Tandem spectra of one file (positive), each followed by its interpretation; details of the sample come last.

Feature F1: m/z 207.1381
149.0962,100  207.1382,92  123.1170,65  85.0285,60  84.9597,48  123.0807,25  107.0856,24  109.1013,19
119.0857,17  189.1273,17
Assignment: Ion C13H19O2+, likely [M+H]+ of C13H18O2; structure open. RT = 137 s.
Annotated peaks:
85.0285 = C4H5O2+
107.0856 = C8H11+
109.1013 = C8H13+ (C5H6O2 lost)
119.0857 = C9H11+ (C4H8O2 lost)
123.0807 = C8H11O+ (C5H8O lost)
123.1170 = C9H15+ (C4H4O2 lost)
149.0962 = C10H13O+ (C3H6O lost)
189.1273 = C13H17O+ (H2O lost)
207.1382 = precursor

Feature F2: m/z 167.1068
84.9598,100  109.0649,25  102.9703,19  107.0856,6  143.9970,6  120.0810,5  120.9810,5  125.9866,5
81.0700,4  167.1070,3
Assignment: Ion C10H15O2+, likely [M+H]+ of C10H14O2; structure open. Some main peaks are unassigned, so the spectrum may be mixed. RT = 139 s

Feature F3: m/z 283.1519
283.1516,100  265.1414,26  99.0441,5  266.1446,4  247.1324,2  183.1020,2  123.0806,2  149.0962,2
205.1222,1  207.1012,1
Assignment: Ion C13H24NaO5+, likely [M+Na]+ of C13H24O5; structure open. RT = 140 s.
Annotated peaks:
99.0441 = C5H7O2+
123.0806 = C8H11O+
149.0962 = C10H13O+
183.1020 = C10H15O3+
205.1222 = C13H17O2+ (H7NaO3 lost)
265.1414 = C13H22NaO4+ (H2O lost)
283.1516 = precursor

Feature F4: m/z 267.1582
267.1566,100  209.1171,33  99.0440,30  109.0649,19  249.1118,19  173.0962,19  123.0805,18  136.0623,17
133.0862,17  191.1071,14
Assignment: Formula candidates: C15H23O4+ 0.79. Under C15H23O4+: main product ions: 209.1171 C12H17O3+, 191.1071 C12H15O2+, 173.0962 C12H13O+, 123.0805 C8H11O+, 109.0649 C7H9O+, 99.0440 C5H7O2+. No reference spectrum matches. RT = 143 s

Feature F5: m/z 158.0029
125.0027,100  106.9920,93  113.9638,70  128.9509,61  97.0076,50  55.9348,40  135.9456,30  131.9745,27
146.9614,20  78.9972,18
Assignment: Reads as iron adduct ion (FeC5H10O2+). A better scan would help confirm this. RT = 145 s

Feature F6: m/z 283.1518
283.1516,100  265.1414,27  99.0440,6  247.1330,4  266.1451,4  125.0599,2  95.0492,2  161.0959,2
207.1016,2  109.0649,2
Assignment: Ion C13H24NaO5+, likely [M+Na]+ of C13H24O5; structure open. A better scan would help confirm this. RT = 151 s.
Annotated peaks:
95.0492 = C6H7O+
99.0440 = C5H7O2+
109.0649 = C7H9O+
125.0599 = C7H9O2+
161.0959 = C11H13O+
265.1414 = C13H22NaO4+ (H2O lost)
283.1516 = precursor

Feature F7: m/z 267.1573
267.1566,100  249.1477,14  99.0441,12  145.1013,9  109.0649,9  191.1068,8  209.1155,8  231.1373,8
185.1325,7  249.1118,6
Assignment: Best ion formula, uncertain: C13H24NaO4+. This ion alone may not settle the call. RT = 154 s.
Annotated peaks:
99.0441 = C5H7O2+
109.0649 = C7H9O+
145.1013 = C11H13+
209.1155 = C10H18NaO3+ (C3H6O lost)
267.1566 = precursor

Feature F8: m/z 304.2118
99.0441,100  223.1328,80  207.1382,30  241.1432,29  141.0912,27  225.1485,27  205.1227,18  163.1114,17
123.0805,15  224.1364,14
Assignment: Best ion formula, uncertain: C15H30NO5+. RT = 158 s.
Annotated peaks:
99.0441 = C5H7O2+
123.0805 = C8H11O+
141.0912 = C8H13O2+
163.1114 = C11H15O+
205.1227 = C13H17O2+ (C2H13NO3 lost)
207.1382 = C13H19O2+ (C2H11NO3 lost)
223.1328 = C13H19O3+ (C2H11NO2 lost)
225.1485 = C13H21O3+ (C2H9NO2 lost)
241.1432 = C13H21O4+ (C2H9NO lost)

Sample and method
Organism: Homo sapiens
Mass spectrometer: Q Exactive
Preparation in this study: Swab extracts dissolved in methanol:water (50:50); 5 ul injection; Q Exactive Thermo mass spectrometer, LC-MS/MS.
Study design: Pilot test of skin swab samples from people analysed by untargeted LC-MS/MS.
Extract: methanol:water (50:50)
Method: Q Exactive, LC-MS/MS
Material: skin swab
Data set: CMI Loreal pilot swab samples test
MassIVE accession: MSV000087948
